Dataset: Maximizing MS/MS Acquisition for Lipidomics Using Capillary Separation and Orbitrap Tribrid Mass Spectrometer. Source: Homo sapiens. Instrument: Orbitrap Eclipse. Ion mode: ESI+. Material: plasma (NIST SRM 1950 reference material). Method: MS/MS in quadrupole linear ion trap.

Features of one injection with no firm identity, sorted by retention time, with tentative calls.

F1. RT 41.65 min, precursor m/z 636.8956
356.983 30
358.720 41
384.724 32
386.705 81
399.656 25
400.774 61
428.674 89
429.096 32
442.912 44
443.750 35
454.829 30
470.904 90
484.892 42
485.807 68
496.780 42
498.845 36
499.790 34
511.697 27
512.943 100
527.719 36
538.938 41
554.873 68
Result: Likely inorganic or metal-containing ion. Estimated probability 0.65.

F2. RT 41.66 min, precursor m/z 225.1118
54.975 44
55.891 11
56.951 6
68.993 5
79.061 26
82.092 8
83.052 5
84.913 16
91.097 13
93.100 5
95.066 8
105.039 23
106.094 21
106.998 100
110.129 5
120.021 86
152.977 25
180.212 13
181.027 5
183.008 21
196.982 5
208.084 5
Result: Ion formula C12H17O4+; adduct and structure open. This scan alone may not settle the call. Much of the strong signal is not assigned to this ion.

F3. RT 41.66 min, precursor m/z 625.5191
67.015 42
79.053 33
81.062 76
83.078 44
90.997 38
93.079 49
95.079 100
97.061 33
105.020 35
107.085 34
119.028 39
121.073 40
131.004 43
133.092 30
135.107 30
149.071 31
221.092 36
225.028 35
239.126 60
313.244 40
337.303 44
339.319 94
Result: Tentative composition C39H70NaO4+. Another ion of the same compound would help confirm this.

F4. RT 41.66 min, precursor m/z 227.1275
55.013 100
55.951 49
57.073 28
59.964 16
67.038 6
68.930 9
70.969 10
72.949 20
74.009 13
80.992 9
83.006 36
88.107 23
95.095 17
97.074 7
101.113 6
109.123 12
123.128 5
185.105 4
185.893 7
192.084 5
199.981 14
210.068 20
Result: Tentative composition C12H19O4+. This scan alone may not settle the call. Much of the strong signal is not assigned to this ion.

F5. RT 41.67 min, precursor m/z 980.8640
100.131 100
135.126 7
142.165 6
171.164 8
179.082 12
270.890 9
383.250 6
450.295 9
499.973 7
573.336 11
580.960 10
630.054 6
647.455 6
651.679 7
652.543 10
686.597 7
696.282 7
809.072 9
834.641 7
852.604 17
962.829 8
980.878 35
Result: Tentative composition C63H114NO6+. Much of the strong signal is not assigned to this ion.

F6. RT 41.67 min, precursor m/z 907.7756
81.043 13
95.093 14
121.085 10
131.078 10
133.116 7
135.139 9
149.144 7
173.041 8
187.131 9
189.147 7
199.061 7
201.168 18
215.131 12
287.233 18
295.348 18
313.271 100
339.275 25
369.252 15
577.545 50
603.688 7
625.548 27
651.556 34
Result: Tentative composition C59H103O6+.

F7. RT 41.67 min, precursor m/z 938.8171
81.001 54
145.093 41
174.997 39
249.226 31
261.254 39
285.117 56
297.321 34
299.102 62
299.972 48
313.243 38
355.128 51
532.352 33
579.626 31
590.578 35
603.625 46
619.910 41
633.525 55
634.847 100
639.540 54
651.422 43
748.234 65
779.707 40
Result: Tentative composition C60H108NO6+. Much of the strong signal is not assigned to this ion.

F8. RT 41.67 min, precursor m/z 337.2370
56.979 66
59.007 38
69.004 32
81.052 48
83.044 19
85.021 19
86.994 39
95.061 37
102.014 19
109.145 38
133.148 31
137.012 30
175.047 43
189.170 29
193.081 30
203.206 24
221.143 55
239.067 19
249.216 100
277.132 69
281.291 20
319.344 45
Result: Tentative composition C20H33O4+. Much of the strong signal is not assigned to this ion.

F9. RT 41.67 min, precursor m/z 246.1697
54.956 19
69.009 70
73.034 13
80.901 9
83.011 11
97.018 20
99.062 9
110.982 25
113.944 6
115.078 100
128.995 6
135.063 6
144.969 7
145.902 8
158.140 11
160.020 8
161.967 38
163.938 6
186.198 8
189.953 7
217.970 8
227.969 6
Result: Tentative composition C12H24NO4+. Much of the strong signal is not assigned to this ion.

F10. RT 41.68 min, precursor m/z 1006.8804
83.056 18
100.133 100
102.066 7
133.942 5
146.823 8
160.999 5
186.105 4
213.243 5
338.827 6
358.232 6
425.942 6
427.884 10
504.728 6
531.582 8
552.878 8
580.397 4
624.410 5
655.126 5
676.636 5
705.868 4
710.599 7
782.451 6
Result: Tentative composition C65H116NO6+. Much of the strong signal is not assigned to this ion.

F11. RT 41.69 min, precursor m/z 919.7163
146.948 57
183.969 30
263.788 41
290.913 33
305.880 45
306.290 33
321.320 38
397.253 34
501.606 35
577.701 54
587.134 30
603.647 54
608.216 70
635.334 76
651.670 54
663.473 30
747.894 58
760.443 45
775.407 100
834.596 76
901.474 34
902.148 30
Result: Ion formula C57H100KO6+; adduct and structure open. Another ion of the same compound would help confirm this.

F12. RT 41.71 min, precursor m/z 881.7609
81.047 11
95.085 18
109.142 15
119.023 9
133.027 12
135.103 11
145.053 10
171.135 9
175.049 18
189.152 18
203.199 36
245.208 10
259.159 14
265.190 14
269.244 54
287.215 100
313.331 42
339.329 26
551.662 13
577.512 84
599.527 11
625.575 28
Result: Tentative composition C57H101O6+. Much of the strong signal is not assigned to this ion.

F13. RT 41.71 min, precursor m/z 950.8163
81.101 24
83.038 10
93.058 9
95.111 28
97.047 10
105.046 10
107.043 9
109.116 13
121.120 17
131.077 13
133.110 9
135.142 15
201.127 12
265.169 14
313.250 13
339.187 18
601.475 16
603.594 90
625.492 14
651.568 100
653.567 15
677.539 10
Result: Ion formula C61H108NO6+; adduct and structure open.

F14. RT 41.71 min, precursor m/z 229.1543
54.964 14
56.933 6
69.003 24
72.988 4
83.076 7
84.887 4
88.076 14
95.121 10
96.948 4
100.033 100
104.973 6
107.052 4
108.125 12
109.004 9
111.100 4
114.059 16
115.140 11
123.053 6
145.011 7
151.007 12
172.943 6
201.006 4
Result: Tentative composition C11H21N2O3+. This scan alone may not settle the call. Much of the strong signal is not assigned to this ion.

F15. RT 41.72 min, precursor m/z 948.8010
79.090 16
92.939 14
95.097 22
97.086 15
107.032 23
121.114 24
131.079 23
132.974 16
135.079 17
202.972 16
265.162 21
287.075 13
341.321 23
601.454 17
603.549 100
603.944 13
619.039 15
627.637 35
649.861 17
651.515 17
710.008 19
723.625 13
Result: Tentative composition C61H106NO6+.
